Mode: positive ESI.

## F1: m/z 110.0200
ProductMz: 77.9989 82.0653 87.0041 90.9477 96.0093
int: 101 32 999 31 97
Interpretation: Likely magnesium adduct ion: MgC2H4N3O+. A better scan would help confirm this. Retention time: 3.1 min.

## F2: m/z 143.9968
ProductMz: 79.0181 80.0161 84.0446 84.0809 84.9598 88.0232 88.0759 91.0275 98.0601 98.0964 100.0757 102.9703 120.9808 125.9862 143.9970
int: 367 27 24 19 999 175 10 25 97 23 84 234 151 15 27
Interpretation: Likely calcium adduct ion: CaC3H6NO3+. Retention time: 3.2 min.

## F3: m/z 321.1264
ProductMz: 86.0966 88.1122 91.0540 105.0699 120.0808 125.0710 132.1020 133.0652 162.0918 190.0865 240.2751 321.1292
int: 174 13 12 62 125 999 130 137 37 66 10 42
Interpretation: Candidate ion formulas, none certain: C16H21N2O3S+ 0.82; C10H22N2NaO8+ 0.18. The first would be C16H20N2O3S as [M+H]+. If C16H21N2O3S+: fragments: 190.0865 C11H12NO2+, 133.0652 C9H9O+, 132.1020 C6H14NO2+, 125.0710 C6H9N2O+, 120.0808 C8H10N+, 105.0699 C8H9+, 86.0966 C5H12N+. Retention time: 3.2 min.

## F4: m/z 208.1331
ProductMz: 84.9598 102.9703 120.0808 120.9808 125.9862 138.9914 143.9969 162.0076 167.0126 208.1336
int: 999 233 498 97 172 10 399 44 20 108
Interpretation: Best ion formula, uncertain: C12H18NO2+. Much of the strong signal is not assigned to this ion. Retention time: 3.4 min.

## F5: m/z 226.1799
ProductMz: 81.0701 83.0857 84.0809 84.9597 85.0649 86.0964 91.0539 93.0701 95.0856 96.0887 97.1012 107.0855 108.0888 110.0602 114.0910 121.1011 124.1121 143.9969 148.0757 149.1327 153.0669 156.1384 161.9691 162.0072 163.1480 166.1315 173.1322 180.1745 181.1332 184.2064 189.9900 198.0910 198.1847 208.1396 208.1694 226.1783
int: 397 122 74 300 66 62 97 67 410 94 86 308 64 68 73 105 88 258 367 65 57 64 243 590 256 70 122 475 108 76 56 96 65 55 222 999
label: [C6H9+] [C6H11+] [C5H10N+] - [C5H9O+] [C5H12N+] [C7H7+] [C7H9+] [C7H11+] - [C7H13+] [C8H11+] - [C6H8NO+] [C6H12NO+] [C9H13+] [C8H14N+] - - [C11H17+ (C2H7NO2 lost)] - [C9H18NO+ (C4H6O lost)] - - [C12H19+ (CH5NO2 lost)] - [C13H17+ (2 H2O + NH3 lost)] [C12H22N+ (CH2O2 lost)] - - - - [C12H24NO+ (CO lost)] - [C13H22NO+ (H2O lost)] [precursor]
Interpretation: The ion is C13H24NO2+. Retention time: 3.4 min.

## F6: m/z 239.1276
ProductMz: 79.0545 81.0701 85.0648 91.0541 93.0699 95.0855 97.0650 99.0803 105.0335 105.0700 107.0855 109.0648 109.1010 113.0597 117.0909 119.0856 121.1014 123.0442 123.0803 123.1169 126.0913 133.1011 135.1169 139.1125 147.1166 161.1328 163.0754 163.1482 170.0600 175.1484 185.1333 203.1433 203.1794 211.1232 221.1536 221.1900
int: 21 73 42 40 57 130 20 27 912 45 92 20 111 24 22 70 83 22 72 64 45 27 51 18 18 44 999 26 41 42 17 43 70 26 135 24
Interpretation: Small ions: 135.1169 C10H15+, 123.1169 C9H15+, 121.1014 C9H13+, 119.0856 C9H11+, 109.1010 C8H13+, 107.0855 C8H11+, 95.0855 C7H11+, 93.0699 C7H9+, 81.0701 C6H9+. Candidate ion formulas, none certain: C13H19O4+ 0.48. Retention time: 3.5 min.

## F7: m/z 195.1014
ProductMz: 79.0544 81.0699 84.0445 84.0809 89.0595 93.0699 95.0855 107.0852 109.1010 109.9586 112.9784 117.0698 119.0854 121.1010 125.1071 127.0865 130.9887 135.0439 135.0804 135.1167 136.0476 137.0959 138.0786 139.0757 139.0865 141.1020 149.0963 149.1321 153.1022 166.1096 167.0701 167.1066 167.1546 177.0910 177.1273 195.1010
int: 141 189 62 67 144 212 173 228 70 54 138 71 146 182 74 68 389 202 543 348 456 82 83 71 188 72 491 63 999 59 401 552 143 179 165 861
label: [C6H7+] [C6H9+] - - - [C7H9+] [C7H11+] [C8H11+ (C3H4O3 lost)] [C8H13+ (C3H2O3 lost)] - - [C9H9+ (C2H6O3 lost)] [C9H11+ (C2H4O3 lost)] [C9H13+ (C2H2O3 lost)] - - - [C8H7O2+ (C3H8O lost)] [C9H11O+ (C2H4O2 lost)] - - [C9H13O+ (C2H2O2 lost)] - [C8H11O2+ (C3H4O lost)] - - [C10H13O+ (CH2O2 lost)] - - - [C9H11O3+ (C2H4 lost)] [C10H15O2+ (CO lost)] - [C11H13O2+ (H2O lost)] - [precursor]
Interpretation: C11H15O3+; most likely C11H14O3 as [M+H]+. No structure assigned. Retention time: 3.5 min.

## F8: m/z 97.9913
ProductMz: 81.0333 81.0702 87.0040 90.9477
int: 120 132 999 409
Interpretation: Likely magnesium adduct ion: MgC2H4NS+. A better scan would help confirm this. Retention time: 3.5 min.

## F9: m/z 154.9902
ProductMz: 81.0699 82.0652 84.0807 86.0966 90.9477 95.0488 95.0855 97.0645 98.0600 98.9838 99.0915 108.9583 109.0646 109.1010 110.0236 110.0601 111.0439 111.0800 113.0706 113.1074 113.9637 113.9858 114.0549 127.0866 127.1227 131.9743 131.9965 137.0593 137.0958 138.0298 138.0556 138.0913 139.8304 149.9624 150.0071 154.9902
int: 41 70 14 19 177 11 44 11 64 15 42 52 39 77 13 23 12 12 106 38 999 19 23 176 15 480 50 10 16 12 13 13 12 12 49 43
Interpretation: Likely inorganic or metal-containing ion. Retention time: 3.6 min.

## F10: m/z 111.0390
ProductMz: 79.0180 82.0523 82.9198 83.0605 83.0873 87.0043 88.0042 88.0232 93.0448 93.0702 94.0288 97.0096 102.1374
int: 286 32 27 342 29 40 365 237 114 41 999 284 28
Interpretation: No annotation. Retention time: 3.6 min.

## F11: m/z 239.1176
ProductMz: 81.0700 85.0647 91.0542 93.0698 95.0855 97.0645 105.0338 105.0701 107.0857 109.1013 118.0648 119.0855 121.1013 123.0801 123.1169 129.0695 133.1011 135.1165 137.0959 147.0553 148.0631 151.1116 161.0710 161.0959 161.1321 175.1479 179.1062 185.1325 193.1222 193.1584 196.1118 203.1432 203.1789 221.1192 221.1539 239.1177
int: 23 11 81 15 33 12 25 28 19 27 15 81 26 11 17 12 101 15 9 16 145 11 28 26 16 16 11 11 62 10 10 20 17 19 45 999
label: [C6H9+] [C5H9O+] [C7H7+] [C7H9+] [C7H11+] [C6H9O+] [C7H5O+] [C8H9+] [C8H11+] - [C8H8N+] [C9H11+] - [C8H11O+] - [C10H9+] - - - [C8H7N2O+ (C7H8 lost)] [C8H8N2O+•] - [C9H9N2O+ (C6H6 lost)] [C11H13O+ (C4H2N2 lost)] - - - - - - [C14H14N+ (HNCO lost)] - - - - [precursor]
Interpretation: C15H15N2O+; most likely C15H14N2O as [M+H]+. No structure assigned. Retention time: 3.6 min.

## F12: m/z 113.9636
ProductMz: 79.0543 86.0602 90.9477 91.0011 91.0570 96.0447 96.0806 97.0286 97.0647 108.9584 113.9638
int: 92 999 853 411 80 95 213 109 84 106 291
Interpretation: No annotation. Retention time: 3.6 min.

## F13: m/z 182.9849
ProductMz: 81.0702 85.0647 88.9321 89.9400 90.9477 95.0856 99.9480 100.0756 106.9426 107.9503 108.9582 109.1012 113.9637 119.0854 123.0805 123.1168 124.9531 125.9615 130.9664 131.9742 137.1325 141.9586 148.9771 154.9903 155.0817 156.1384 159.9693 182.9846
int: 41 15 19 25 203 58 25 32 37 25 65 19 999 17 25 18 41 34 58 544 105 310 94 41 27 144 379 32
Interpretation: Likely inorganic or metal-containing ion. Retention time: 3.6 min.

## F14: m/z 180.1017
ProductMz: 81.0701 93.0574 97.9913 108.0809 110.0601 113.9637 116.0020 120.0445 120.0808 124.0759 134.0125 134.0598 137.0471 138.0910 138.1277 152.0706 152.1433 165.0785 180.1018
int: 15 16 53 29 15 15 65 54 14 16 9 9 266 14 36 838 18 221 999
label: - - - - - - - [C7H6NO+ (C3H8O lost)] - - - - [C7H7NO2+•] - - [C8H10NO2+ (C2H4 lost)] - [C9H11NO2+•] [precursor]
Interpretation: [M+H]+ of C10H13NO2; best candidate, uncertain: ethyl 4-(methylamino)benzoate, CCOC(=O)c1ccc(NC)cc1. Retention time: 3.7 min.
Candidates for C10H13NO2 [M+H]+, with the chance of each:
  ethyl 4-(methylamino)benzoate, CCOC(=O)c1ccc(NC)cc1 (0.54)
  none of these (0.46)

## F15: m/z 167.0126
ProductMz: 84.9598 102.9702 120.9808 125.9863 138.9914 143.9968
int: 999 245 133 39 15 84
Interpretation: Likely inorganic or metal-containing ion. Retention time: 3.7 min.

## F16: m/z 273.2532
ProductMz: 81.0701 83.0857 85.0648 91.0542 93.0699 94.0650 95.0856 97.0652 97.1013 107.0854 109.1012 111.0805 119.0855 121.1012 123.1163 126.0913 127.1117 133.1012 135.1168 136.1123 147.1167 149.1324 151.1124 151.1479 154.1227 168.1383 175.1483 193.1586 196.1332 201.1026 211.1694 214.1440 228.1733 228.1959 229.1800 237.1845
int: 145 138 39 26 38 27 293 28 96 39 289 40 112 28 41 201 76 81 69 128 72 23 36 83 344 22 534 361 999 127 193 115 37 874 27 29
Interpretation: Losses from the precursor: C2H7N to 228.1959. Small ions: 151.1479 C11H19+, 97.1013 C7H13+, 83.0857 C6H11+. Retention time: 3.7 min.

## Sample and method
Organism: Homo sapiens
Instrument: Q Exactive
Extract: methanol-water (1:1)
Method: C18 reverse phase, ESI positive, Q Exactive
Clinical group: no disease reported
Material: tooth powder
Title: phase2 1000 teeth
Keywords: Teeth, Stains
